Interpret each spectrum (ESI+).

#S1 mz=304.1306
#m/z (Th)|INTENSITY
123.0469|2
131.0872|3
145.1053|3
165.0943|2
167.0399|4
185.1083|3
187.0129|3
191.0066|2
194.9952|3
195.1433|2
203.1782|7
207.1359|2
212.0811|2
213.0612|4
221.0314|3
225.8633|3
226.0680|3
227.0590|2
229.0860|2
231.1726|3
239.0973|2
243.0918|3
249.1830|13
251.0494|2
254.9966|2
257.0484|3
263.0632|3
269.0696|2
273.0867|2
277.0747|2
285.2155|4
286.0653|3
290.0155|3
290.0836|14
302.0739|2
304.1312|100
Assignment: Ion formula C18H19NNaO2+; adduct and structure open. Another ion of the same compound would help confirm this. RT 4.5 min.

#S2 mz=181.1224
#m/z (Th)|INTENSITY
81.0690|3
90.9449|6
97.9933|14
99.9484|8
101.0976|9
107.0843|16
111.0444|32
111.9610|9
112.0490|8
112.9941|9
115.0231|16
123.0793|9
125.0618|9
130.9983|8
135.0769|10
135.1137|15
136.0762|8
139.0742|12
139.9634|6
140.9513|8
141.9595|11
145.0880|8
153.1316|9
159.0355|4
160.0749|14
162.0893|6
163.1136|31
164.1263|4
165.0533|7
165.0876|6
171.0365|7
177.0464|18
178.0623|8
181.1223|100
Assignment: Tentatively Dihydroactinidiolide, CC1(C)CCCC2(C)OC(=O)C=C12 (C11H16O2, [M+H]+). RT 4.5 min.

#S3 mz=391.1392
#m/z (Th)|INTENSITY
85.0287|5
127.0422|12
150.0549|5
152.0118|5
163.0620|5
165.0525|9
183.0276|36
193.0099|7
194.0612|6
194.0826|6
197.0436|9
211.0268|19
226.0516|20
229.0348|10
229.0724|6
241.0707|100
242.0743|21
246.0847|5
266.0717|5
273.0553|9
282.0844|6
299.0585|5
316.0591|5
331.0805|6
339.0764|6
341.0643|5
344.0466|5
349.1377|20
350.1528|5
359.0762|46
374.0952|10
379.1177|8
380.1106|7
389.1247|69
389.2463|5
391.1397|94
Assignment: Tentative composition C20H23O8+. RT 4.5 min.

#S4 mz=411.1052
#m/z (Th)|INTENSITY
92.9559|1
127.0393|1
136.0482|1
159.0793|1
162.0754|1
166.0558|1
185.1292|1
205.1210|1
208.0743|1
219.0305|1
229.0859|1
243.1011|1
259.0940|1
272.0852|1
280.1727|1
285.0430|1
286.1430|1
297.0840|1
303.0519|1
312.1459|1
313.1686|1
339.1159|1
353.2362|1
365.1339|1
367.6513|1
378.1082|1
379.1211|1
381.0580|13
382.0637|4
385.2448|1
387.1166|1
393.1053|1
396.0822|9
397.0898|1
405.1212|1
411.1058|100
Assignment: Ion C20H20NaO8+, likely [M+Na]+ of C20H20O8; structure open. RT 4.6 min.
Peak formulas, by exact mass: 127.0393 C6H7O3+; 229.0859 C14H13O3+; 243.1011 C15H15O3+; 259.0940 C13H16NaO4+; 381.0580 C18H14NaO8+ (loss of C2H6); 396.0822 C19H17NaO8+•; 397.0898 C19H18NaO8+ (loss of CH2); 411.1058 C20H20NaO8+ precursor

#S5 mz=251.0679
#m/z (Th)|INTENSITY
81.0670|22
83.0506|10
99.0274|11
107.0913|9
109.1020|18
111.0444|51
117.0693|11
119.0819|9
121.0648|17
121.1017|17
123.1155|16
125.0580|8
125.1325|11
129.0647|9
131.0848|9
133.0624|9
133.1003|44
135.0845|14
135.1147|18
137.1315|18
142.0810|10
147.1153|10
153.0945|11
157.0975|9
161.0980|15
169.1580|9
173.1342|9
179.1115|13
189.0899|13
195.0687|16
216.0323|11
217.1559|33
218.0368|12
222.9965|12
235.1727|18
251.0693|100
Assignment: Tentatively oxybenzone, COc1ccc(C(=O)c2ccccc2)c(O)c1 (C14H12O3, [M+Na]+). Some main peaks are unassigned, so the spectrum may be mixed. RT 4.6 min.

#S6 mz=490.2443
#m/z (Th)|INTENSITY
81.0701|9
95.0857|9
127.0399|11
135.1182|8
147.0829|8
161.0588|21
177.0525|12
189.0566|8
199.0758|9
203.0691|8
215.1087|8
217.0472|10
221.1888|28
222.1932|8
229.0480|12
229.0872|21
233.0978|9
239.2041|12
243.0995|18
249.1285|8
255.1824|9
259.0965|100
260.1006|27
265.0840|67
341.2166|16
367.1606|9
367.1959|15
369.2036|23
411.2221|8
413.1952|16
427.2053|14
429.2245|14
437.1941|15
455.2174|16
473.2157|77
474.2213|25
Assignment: Tentative composition C26H36NO8+. A better scan would help confirm this. RT 4.6 min.

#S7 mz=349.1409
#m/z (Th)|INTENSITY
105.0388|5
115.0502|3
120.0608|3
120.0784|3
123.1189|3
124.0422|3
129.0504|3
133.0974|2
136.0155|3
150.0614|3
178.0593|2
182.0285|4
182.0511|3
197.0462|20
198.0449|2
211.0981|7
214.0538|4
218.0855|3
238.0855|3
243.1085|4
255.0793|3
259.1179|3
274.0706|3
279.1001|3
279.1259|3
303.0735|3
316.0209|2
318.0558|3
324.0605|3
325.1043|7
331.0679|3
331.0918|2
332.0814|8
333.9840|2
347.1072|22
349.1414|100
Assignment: Tentative composition C20H22NaO4+. Another ion of the same compound would help confirm this. RT 4.7 min.

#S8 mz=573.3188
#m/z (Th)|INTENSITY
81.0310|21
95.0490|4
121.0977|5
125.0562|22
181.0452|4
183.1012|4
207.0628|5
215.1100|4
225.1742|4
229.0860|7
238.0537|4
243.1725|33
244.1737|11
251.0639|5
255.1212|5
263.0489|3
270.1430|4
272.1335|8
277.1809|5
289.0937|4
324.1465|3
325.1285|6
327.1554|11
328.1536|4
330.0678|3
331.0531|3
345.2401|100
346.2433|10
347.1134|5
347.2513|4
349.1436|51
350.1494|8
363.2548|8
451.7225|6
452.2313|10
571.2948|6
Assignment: Tentative composition C34H46NaO6+. RT 4.7 min.
Peak formulas, by exact mass: 81.0310 C3H6NaO+; 183.1012 C10H15O3+; 207.0628 C9H12NaO4+; 229.0860 C14H13O3+; 243.1725 C15H24NaO+; 255.1212 C11H20NaO5+; 345.2401 C20H34NaO3+; 349.1436 C22H21O4+

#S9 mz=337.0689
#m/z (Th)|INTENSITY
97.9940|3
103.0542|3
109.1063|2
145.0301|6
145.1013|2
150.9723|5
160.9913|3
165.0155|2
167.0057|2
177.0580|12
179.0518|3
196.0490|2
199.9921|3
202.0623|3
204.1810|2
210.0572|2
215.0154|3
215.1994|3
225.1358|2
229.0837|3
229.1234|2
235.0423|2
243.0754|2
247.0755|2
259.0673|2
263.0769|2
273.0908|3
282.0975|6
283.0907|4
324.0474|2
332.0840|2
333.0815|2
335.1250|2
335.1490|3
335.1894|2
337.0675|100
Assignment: Tentative composition C17H14NaO6+. A better scan would help confirm this. RT 4.7 min.

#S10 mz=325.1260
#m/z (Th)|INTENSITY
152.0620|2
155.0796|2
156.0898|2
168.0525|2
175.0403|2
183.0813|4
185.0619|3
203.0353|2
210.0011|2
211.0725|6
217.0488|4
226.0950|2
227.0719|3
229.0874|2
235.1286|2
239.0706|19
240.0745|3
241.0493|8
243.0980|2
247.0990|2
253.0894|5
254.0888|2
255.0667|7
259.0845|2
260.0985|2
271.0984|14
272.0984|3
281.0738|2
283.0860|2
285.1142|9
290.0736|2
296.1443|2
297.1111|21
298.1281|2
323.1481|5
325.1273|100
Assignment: Likely metal adduct ion. RT 4.7 min.

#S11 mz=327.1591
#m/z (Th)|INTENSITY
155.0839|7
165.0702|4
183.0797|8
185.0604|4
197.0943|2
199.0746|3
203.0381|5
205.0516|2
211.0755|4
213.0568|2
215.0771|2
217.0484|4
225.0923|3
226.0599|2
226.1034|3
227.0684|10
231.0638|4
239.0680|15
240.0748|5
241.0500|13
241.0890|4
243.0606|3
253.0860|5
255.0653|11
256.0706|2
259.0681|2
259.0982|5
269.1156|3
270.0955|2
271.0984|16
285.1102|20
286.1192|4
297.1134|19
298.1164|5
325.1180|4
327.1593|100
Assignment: Tentative composition C20H23O4+. A better scan would help confirm this. RT 4.8 min.

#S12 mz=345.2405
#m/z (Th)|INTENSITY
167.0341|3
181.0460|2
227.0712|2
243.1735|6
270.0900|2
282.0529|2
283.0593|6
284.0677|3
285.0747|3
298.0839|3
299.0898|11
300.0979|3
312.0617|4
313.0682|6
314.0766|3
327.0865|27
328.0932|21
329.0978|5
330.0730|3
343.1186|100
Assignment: Ion formula C20H34NaO3+; adduct and structure open. A better scan would help confirm this. Some main peaks are unassigned, so the spectrum may be mixed. RT 4.8 min.

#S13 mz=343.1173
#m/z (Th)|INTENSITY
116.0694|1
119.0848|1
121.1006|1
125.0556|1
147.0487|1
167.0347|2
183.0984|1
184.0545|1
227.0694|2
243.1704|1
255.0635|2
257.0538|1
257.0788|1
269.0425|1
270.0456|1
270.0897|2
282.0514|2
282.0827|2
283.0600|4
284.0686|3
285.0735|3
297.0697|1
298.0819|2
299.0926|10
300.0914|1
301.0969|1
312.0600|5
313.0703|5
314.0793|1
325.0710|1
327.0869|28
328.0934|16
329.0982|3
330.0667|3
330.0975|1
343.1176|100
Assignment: [M+H]+ of C19H18O6; probably COc1cc(OC)c2c(=O)cc(-c3ccc(OC)c(OC)c3)oc2c1 or a near isomer. Likely class: Flavonoids. RT 4.8 min.
Peak formulas, by exact mass: 167.0347 C8H7O4+; 227.0694 C14H11O3+; 283.0600 C16H11O5+ (loss of C3H8O); 284.0686 C16H12O5+•; 313.0703 C17H13O6+ (loss of C2H6); 327.0869 C18H15O6+ (loss of CH4); 328.0934 C18H16O6+•; 343.1176 C19H19O6+ precursor
Possible structures for C19H18O6 [M+H]+ (probability): COc1cc(OC)c2c(=O)cc(-c3ccc(OC)c(OC)c3)oc2c1 0.44; something else 0.56

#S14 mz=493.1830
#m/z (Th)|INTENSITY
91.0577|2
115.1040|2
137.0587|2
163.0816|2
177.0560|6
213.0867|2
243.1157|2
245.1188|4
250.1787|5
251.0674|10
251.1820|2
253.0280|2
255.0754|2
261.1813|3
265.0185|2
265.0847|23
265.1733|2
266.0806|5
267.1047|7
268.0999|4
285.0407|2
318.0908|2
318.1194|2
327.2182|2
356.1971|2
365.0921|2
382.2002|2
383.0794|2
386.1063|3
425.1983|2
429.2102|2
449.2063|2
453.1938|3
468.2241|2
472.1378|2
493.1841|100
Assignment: Tentative composition C26H30NaO8+. A better scan would help confirm this. RT 4.8 min.

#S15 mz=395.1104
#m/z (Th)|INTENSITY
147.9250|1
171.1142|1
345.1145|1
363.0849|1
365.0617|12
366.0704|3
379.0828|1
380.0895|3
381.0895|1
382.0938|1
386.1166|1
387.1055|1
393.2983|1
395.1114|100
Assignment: Ion formula C20H20NaO7+; adduct and structure open. RT 4.8 min.

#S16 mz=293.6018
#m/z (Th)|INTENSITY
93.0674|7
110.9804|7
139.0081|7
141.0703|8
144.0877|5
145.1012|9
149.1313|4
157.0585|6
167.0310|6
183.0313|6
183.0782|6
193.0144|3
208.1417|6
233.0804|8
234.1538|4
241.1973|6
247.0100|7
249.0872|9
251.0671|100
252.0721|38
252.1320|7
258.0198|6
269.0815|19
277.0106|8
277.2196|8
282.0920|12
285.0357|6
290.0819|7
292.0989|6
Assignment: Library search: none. No confident formula. RT 4.8 min.

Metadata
Source: Citrus sinensis
MS platform: maXis 4G
Preparation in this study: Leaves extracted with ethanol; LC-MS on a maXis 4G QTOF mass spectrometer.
Material: leaf
Method: maXis 4G LC-MS
Extract: ethanol
Dataset: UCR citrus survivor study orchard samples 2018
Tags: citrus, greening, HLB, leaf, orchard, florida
